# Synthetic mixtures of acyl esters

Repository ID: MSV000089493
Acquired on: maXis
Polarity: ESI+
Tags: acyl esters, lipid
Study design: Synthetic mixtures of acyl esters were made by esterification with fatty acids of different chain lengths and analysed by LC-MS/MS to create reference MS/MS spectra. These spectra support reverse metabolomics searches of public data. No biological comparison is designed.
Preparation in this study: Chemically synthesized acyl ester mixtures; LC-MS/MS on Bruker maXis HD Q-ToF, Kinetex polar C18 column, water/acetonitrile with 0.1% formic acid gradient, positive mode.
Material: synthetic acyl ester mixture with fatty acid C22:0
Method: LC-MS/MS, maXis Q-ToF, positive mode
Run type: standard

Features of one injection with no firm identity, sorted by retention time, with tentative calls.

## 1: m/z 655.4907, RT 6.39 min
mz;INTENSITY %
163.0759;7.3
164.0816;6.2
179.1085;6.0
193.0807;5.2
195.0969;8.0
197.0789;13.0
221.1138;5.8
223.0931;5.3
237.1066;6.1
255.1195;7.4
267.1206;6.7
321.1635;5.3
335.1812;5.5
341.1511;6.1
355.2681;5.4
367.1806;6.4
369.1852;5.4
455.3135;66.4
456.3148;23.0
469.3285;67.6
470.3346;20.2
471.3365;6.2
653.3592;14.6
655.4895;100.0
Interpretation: Ion formula probably C39H68NaO6+. This ion alone may not settle the call. Estimated probability 0.65.
Peaks: 655.4895: precursor; 469.3285: C28H46NaO4+; 455.3135: C27H44NaO4+; 335.1812: C17H28NaO5+; 267.1206: C12H20NaO5+; 255.1195: C11H20NaO5+; 223.0931: C10H16NaO4+; 221.1138: C11H18NaO3+; 197.0789: C8H14NaO4+; 163.0759: C10H11O2+

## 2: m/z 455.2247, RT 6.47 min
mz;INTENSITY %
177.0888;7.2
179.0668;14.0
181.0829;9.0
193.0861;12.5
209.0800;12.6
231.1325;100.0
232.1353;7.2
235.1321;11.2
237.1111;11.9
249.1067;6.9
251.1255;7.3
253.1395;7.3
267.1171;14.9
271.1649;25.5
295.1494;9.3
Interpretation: No annotation.

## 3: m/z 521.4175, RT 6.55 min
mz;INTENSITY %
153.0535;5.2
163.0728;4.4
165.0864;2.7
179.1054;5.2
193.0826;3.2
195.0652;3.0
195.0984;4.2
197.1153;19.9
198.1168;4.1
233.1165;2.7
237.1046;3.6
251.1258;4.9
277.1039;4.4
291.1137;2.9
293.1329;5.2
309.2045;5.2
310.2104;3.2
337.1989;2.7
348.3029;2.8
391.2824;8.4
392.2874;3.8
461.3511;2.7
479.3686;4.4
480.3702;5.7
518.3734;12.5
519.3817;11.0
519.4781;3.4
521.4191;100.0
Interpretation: Ion formula probably C30H58NaO5+. This ion alone may not settle the call. Estimated probability 0.84.
Peaks: 521.4191: precursor; 479.3686: C27H52NaO5+; 391.2824: C22H40NaO4+; 337.1989: C17H30NaO5+; 309.2045: C16H30NaO4+; 251.1258: C12H20NaO4+; 197.1153: C9H18NaO3+; 195.0984: C9H16NaO3+; 193.0826: C9H14NaO3+; 179.1054: C11H15O2+; 163.0728: C8H12NaO2+; 153.0535: C8H9O3+

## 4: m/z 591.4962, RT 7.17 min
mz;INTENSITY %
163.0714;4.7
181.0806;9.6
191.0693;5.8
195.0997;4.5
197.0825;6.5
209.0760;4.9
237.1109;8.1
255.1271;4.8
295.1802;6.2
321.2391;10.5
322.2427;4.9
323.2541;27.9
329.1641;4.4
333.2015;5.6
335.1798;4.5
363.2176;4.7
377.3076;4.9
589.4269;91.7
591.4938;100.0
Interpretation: Ion formula probably C37H67O5+. A better scan would help confirm this.

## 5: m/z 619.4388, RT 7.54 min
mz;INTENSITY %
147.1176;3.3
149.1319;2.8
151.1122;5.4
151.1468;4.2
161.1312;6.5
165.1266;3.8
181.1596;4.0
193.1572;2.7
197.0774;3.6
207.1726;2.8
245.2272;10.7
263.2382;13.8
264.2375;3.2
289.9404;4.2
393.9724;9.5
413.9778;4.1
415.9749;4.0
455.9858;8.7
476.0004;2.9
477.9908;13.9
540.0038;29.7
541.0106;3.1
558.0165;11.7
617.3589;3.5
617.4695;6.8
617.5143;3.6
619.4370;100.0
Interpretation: Fragments with one fitting formula: 151.1122 C10H15O+, 149.1319 C11H17+.

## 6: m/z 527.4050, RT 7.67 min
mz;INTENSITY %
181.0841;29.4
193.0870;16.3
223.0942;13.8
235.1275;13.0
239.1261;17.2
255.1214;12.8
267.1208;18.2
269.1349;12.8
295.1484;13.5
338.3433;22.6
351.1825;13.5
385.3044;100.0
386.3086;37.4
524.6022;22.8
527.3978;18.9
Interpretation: Ion formula probably C29H55N2O6+. A better scan would help confirm this.

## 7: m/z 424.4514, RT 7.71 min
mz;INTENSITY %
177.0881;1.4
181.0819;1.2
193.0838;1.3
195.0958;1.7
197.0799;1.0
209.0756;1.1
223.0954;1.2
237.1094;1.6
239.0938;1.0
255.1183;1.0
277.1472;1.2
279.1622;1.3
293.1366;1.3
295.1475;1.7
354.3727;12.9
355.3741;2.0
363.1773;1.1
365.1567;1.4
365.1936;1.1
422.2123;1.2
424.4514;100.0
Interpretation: Ion formula probably C28H58NO+. Estimated probability 0.74.
Structure candidates for C28H57NO [M+H]+, most likely first: N-pentyltricosanamide, CCCCCCCCCCCCCCCCCCCCCCC(=O)NCCCCC 0.13; none of these 0.87
Peaks: 424.4514: precursor; 354.3727: C23H48NO+

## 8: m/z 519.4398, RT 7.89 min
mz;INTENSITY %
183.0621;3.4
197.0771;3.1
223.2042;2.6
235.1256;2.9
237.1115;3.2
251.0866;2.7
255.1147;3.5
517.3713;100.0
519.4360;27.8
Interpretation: Ion formula probably C31H60NaO4+. This ion alone may not settle the call. Much of the strong signal is not assigned to this ion.

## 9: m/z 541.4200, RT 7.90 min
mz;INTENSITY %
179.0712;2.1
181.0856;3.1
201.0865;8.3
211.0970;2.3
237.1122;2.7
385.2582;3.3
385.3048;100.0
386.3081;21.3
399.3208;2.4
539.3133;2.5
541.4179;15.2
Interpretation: Candidate ion formulas, none certain: C30H57N2O6+ (score 0.27, explains 68%).

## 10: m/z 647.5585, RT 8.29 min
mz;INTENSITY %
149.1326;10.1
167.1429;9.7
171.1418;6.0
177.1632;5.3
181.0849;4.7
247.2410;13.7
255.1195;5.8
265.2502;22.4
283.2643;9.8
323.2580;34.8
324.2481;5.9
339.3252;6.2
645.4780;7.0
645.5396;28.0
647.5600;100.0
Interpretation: Fragments with one fitting formula: 167.1429 C11H19O+, 149.1326 C11H17+. Candidate ion formulas, none certain: C39H76NaO5+ (score 0.17, explains 77%).

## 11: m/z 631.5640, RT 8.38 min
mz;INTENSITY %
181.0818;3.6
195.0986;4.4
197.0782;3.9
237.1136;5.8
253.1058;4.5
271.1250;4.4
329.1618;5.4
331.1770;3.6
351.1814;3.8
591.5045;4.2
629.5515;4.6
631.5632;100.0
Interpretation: Ion formula probably C39H76NaO4+. This ion alone may not settle the call.

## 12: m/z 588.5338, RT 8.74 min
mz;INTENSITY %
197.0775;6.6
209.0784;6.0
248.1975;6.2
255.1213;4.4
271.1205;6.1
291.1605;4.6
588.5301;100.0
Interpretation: Ion formula C36H71NNaO3+; adduct and structure open. This ion alone may not settle the call.

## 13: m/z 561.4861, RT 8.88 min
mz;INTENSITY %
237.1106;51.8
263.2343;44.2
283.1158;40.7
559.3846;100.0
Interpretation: Ion formula probably C34H66NaO4+. A better scan would help confirm this.

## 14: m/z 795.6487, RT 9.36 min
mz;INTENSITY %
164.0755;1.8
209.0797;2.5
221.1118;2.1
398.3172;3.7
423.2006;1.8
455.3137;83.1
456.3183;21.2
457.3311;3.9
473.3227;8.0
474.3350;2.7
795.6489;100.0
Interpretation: Ion formula probably C49H88NaO6+.
Peaks: 795.6489: precursor; 473.3227: C27H46NaO5+; 457.3311: C29H45O4+; 455.3137: C27H44NaO4+

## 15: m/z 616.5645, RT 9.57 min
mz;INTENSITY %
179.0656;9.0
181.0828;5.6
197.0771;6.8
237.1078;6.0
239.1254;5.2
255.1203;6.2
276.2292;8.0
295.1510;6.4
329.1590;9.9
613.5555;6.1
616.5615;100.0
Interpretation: Ion formula probably C38H75NNaO3+. This ion alone may not settle the call.

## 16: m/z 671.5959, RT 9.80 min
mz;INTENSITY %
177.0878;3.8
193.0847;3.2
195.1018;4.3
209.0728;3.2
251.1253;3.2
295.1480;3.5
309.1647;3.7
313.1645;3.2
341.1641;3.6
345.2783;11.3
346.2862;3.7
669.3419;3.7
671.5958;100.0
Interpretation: [M+Na]+ of C42H80O4; a weak lead is 9-octadecanoyloxytetracos-13-enoic acid, CCCCCCCCCCC=CCCCC(CCCCCCCC(=O)O)OC(=O)CCCCCCCCCCCCCCCCC or something close to it. Likely class: Fatty Acyls. This ion alone may not settle the call. Estimated probability 0.51.
Peaks: 671.5958: precursor; 346.2862: C23H38O2+•; 345.2783: C23H37O2+; 251.1253: C12H20NaO4+; 195.1018: C11H15O3+; 177.0878: C9H14NaO2+

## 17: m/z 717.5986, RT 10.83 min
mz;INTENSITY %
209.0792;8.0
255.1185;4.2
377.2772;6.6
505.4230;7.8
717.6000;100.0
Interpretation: Ion formula probably C43H82NaO6+. A better scan would help confirm this.

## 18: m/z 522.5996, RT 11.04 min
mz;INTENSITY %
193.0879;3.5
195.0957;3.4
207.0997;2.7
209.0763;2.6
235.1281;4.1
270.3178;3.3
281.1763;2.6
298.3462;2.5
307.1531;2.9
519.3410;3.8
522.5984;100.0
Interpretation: Ion formula probably C36H76N+. A better scan would help confirm this.

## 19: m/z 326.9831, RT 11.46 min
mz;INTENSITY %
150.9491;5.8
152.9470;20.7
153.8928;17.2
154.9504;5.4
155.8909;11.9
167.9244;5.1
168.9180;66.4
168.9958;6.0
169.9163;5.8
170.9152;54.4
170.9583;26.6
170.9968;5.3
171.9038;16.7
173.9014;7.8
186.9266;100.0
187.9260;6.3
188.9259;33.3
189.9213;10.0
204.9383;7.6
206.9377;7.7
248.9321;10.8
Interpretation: Reads as inorganic or metal-containing ion. Estimated probability 0.80.
